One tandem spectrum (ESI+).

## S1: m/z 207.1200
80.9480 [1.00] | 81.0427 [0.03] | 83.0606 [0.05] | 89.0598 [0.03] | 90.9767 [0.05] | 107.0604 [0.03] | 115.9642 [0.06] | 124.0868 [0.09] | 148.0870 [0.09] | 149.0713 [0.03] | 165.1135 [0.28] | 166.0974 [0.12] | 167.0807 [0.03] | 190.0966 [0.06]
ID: Fragments with one fitting formula: 124.0868 C6H10N3+, 83.0606 C4H7N2+. RT = 8.0 min

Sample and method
Source given for the study: environmental samples
Acquired on: Q Exactive
Study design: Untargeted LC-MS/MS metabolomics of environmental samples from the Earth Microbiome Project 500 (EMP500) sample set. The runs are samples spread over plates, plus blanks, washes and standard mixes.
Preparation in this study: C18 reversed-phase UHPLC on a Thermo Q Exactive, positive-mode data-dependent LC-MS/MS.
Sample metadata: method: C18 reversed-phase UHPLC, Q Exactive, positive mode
Project: EMP 500 Metabolomics
Keywords: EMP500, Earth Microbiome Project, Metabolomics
